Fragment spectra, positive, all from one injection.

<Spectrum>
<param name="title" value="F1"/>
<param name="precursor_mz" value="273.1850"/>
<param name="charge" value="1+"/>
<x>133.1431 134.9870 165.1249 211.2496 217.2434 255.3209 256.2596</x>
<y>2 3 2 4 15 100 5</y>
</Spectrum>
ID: Tentative composition C18H25O2+. Another ion of the same compound would help confirm this. Some main peaks are unassigned, so the spectrum may be mixed. It comes off at 933 s.

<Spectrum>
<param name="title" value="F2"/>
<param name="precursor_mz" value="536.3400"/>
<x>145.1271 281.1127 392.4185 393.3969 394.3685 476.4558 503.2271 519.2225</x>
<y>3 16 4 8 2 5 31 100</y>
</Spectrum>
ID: Reads as siloxane background ion. A better scan would help confirm this. It comes off at 665 s.

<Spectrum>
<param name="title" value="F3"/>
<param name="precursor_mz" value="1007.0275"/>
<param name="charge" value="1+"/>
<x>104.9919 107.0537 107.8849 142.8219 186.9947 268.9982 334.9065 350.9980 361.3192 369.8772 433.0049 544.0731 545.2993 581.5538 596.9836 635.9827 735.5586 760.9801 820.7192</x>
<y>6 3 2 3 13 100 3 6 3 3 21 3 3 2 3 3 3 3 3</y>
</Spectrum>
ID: Likely salt cluster ion: C24H36O24Na13+. It comes off at 201 s.

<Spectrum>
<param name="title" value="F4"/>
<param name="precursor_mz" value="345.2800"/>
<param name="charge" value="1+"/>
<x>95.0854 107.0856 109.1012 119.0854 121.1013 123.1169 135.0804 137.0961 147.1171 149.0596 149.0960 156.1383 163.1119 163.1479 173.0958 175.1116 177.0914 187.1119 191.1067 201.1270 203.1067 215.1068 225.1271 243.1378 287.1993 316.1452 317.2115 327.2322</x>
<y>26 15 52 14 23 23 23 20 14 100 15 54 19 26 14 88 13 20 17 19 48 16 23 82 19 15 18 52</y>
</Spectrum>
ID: Fragments with one fitting formula: 163.1479 C12H19+, 147.1171 C11H15+, 123.1169 C9H15+, 121.1013 C9H13+, 119.0854 C9H11+, 109.1012 C8H13+, 107.0856 C8H11+, 95.0854 C7H11+. It comes off at 1084 s.

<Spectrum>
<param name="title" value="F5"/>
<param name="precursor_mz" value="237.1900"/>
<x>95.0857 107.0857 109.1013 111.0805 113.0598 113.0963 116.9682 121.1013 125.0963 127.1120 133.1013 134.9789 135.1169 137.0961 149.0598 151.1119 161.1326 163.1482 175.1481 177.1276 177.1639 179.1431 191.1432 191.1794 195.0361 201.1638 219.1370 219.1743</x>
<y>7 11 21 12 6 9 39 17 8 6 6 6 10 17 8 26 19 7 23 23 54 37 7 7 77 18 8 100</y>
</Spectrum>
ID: No annotation. It comes off at 456 s.

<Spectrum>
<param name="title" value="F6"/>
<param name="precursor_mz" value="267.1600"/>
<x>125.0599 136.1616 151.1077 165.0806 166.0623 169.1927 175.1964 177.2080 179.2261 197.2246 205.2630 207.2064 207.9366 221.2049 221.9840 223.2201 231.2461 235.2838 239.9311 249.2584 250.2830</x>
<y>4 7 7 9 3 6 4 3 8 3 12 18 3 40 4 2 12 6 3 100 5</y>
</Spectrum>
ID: Tentative composition C15H23O4+. A better scan would help confirm this. Some main peaks are unassigned, so the spectrum may be mixed. It comes off at 182 s.

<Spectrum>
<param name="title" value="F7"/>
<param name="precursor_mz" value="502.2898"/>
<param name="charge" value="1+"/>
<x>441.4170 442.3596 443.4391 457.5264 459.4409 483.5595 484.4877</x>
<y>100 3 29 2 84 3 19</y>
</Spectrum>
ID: Ion formula C23H46NNaO7P+; adduct and structure open. A better scan would help confirm this. Some main peaks are unassigned, so the spectrum may be mixed. It comes off at 1306 s.

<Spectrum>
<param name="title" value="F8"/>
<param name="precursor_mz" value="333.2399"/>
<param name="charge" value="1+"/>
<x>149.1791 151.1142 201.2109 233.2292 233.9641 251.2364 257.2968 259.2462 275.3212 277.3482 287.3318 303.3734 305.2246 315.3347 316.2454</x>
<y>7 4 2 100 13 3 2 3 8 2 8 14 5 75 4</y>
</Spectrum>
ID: Tentative composition C19H34NaO3+. Another ion of the same compound would help confirm this. Some main peaks are unassigned, so the spectrum may be mixed. It comes off at 784 s.

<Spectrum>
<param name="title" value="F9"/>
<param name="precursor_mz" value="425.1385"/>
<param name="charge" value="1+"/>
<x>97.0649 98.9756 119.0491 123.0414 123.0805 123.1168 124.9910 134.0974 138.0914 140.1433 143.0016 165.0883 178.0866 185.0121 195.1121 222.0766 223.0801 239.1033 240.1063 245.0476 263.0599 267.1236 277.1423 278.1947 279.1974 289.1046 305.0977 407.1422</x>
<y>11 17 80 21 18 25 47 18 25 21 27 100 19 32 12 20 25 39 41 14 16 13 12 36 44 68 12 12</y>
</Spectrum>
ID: Fragments with one fitting formula: 140.1433 C9H18N+, 134.0974 C9H12N+, 123.1168 C9H15+. It comes off at 460 s.

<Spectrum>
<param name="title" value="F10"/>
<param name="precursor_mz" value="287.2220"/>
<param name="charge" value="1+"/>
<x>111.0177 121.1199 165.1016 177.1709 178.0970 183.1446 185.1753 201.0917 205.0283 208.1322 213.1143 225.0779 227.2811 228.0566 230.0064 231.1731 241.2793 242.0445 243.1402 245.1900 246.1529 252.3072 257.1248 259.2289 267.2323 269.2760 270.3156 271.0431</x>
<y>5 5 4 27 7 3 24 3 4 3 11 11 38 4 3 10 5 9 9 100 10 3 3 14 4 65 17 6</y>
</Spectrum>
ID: Mass differences fit CO to 259.2289. It comes off at 43 s.

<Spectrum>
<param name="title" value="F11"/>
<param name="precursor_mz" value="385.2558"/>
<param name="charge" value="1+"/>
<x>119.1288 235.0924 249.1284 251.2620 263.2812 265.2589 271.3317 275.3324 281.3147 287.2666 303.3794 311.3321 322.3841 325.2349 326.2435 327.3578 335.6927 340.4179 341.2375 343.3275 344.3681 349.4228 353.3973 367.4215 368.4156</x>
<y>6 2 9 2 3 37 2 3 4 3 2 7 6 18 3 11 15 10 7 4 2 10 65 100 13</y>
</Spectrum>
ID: Mass differences fit C2H4O2 to 325.2349. Fragments with one fitting formula: 119.1288 C4H15N4+. It comes off at 580 s.

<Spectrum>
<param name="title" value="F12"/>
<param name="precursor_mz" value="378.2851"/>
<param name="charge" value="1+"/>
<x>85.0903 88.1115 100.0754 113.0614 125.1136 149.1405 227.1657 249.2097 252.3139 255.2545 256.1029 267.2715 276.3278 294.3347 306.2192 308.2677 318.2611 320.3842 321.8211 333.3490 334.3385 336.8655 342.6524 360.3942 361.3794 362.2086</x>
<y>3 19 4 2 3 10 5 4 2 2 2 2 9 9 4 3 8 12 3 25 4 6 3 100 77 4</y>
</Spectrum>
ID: Fragments with one fitting formula: 149.1405 C5H17N4O+, 88.1115 C5H14N+. It comes off at 752 s.

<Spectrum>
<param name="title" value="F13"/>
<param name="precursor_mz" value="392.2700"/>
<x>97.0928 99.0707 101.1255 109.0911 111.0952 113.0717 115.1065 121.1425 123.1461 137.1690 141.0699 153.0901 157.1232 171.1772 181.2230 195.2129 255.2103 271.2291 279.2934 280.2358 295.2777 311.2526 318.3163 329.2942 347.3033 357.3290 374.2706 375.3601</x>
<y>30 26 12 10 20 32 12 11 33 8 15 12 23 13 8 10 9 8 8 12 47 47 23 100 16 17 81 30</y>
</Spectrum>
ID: Fragments with one fitting formula: 157.1232 C9H17O2+, 141.0699 C11H9+, 113.0717 C5H9N2O+. It comes off at 300 s.

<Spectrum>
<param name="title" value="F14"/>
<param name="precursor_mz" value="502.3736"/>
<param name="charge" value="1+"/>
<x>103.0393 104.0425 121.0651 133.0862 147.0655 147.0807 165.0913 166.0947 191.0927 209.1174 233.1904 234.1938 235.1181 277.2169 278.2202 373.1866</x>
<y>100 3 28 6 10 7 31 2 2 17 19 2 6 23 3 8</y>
<assignment>"C4H7O3+" "" "C8H9O+" "" "C6H11O4+" "C10H11O+" "C10H13O2+" "" "" "C12H17O3+" "C16H25O+" "" "C10H19O6+" "" "" ""</assignment>
</Spectrum>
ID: [M+NH4]+ of C27H48O7; a weak lead is CCCCCCCCCc1ccc(OCCOCCOCCOCCOCCOCCO)cc1 or something close to it. It comes off at 1036 s.
Structure candidates for C27H48O7 [M+NH4]+, most likely first: CCCCCCCCCc1ccc(OCCOCCOCCOCCOCCOCCO)cc1, p=0.10 | CCCCCCC(C)(C)c1ccc(OCCOCCOCCOCCOCCOCCO)cc1, p=0.09 | something else, p=0.81

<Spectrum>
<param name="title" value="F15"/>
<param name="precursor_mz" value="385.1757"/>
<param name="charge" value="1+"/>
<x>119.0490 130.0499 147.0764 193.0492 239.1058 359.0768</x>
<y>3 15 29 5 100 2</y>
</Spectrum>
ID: Ranked ion formulas (unconfirmed): C21H25N2O5+ (90% of fragment height). Top candidate: [M+H]+ of C21H24N2O5. If C21H25N2O5+: peaks explained: 239.1058 C16H15O2+, 193.0492 C10H9O4+, 147.0764 C5H11N2O3+, 130.0499 C5H8NO3+. It comes off at 172 s.

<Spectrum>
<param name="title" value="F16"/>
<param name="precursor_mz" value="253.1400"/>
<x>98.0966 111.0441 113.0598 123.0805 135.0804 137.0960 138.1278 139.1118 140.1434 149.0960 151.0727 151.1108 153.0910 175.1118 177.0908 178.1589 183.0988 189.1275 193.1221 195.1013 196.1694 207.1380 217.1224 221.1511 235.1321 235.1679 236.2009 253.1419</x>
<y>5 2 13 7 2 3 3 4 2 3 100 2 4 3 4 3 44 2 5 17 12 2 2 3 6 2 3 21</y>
<assignment>"" "" "C6H9O2+" "C8H11O+" "" "" "" "C9H15O+" "" "" "C7H12NaO2+" "" "" "" "" "" "C8H16NaO3+ (C4H6O lost)" "" "C12H17O2+ (H5NaO2 lost)" "" "" "" "" "" "C12H20NaO3+ (H2O lost)" "" "" "precursor"</assignment>
</Spectrum>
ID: Likely formula C12H22O4 ([M+Na]+, ion C12H22NaO4+). It comes off at 317 s.

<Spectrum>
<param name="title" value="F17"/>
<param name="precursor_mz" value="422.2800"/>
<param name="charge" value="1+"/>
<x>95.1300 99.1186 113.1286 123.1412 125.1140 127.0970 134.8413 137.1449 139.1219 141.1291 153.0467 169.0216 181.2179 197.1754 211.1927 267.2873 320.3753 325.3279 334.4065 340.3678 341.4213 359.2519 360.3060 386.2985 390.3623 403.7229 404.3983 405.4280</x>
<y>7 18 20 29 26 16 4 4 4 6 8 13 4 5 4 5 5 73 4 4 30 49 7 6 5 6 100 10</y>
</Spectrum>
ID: Tentative composition C26H36N3O2+. Some main peaks are unassigned, so the spectrum may be mixed. It comes off at 284 s.

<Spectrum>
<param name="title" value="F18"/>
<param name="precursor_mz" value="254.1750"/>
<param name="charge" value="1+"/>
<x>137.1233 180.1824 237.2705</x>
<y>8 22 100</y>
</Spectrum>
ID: Tentative composition C14H24NO3+. Some main peaks are unassigned, so the spectrum may be mixed. It comes off at 377 s.

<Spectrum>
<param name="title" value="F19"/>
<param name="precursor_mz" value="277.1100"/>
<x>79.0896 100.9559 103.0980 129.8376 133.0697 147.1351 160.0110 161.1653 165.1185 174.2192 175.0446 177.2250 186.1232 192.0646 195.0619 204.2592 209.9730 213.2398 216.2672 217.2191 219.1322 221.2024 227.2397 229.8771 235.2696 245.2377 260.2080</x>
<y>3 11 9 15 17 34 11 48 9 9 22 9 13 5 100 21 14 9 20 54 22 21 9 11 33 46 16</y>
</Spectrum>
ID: Fragments with one fitting formula: 103.0980 C3H11N4+. It comes off at 203 s.

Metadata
Sample origin: Homo sapiens
MS platform: LTQ Orbitrap Velos
Study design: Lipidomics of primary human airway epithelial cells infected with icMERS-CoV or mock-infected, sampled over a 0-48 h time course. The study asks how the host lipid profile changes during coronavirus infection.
Time: 24 h
Treatment: mock infection
Material: primary human airway epithelial cells
Method: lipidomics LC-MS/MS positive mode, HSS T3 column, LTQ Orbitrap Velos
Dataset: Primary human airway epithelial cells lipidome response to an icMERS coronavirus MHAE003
